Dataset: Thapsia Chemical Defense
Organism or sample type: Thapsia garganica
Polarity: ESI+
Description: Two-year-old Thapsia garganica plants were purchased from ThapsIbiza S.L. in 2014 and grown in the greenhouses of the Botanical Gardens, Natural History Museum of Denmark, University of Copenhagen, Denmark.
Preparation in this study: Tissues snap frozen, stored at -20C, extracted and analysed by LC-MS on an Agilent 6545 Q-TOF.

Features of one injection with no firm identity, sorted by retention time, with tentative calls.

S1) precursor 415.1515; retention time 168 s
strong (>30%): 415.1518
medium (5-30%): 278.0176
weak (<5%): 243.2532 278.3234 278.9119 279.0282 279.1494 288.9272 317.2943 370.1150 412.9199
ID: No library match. Candidate ion formulas, none certain: C24H24NaO5+ 0.15.

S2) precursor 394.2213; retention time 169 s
strong (>30%): 137.1320 [C10H17+]
medium (5-30%): 81.0683 138.1346 181.0480 [C9H9O4+] 239.1425 241.0718 285.1468 [C18H21O3+ (loss of C3H11NO3)] 313.1420 [C19H21O4+ (loss of C2H11NO2)] 317.1755 [C19H25O4+ (loss of C2H7NO2)] 345.1711 [C20H25O5+ (loss of CH7NO)]
weak (<5%): 45.0436 69.0688 209.0444 260.8761
ID: Ion formula probably C21H32NO6+. Confidence 0.65.

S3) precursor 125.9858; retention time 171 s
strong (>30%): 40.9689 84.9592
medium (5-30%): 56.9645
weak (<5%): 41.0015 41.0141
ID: Likely inorganic or metal-containing ion. Confidence 0.80.

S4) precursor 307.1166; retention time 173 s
strong (>30%): 43.0172 [C2H3O+] 191.0703 [C11H11O3+ (loss of C5H8O3)] 209.0790 [C11H13O4+ (loss of C5H6O2)] 219.1002 [C13H15O3+ (loss of C3H4O3)] 233.1164 [C14H17O3+ (loss of C2H2O3)] 235.0598 [C12H11O5+ (loss of C4H8O)] 235.0962 [C13H15O4+ (loss of C3H4O2)]
medium (5-30%): 113.0592 [C6H9O2+ (loss of C10H10O4)] 177.0550 [C10H9O3+ (loss of C6H10O3)] 179.0706 [C10H11O3+ (loss of C6H8O3)] 189.0917 [C12H13O2+ (loss of C4H6O4)] 207.0667 247.0953 [C14H15O4+ (loss of C2H4O2)] 261.1116 [C15H17O4+ (loss of CH2O2)]
ID: Likely formula C16H18O6 ([M+H]+, ion C16H19O6+). Confidence 0.87.

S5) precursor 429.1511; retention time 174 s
strong (>30%): 83.0486 [C5H7O+]
medium (5-30%): 43.0174 [C2H3O+] 55.0532 [C4H7+] 113.0589 [C6H9O2+] 191.0692 [C11H11O3+] 193.0838 [C9H14NaO3+] 209.0795 [C11H13O4+] 217.0850 [C13H13O3+] 219.0997 235.0592 [C12H11O5+ (loss of C9H15NaO3)] 247.0981 263.0905 [C14H15O5+ (loss of C7H11NaO3)] 291.1220 [C16H19O5+ (loss of C5H7NaO3)] 329.0985 [C16H18NaO6+ (loss of C5H8O2)]
ID: Likely formula C21H26O8 ([M+Na]+, ion C21H26NaO8+). Confidence 0.78.

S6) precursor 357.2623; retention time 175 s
strong (>30%): 57.0329 [C3H5O+] 69.0687 [C5H9+] 95.0849 [C7H11+] 97.0642 [C6H9O+] 121.1005 [C9H13+] 127.0054 177.1641 [C13H21+ (loss of C7H16O5)] 181.1214 [C11H17O2+ (loss of C9H20O3)] 187.0257 189.0900 [C12H13O2+ (loss of C8H24O3)] 215.1754 225.0901 233.1898 264.1942
ID: Ion formula probably C20H37O5+. Confidence 0.89.

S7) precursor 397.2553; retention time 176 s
strong (>30%): 43.0532 [C3H7+] 55.0175 [C3H3O+] 114.9167
medium (5-30%): 70.8801 114.9387
weak (<5%): 114.9572
ID: Ion formula probably C22H37O6+. A better scan would help confirm this. Confidence 0.77.
Chance of each structure: Ascorbyl palmitate, CCCCCCCCCCCCCCCC(=O)OCC(O)C1OC(=O)C(O)=C1O as [M+H-H2O]+ 0.19; C=C(C)C(=O)OC(C)C1(C(=O)OC(C)(C)C)CCCCC1C(=O)OC(C)(C)C as [M+H]+ 0.03; none of these 0.78

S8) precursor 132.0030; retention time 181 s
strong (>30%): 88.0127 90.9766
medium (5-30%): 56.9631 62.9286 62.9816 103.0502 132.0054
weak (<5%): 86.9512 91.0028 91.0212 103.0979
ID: Reads as salt cluster ion (C3H4NO2Na2+). A better scan would help confirm this. Confidence 0.94.
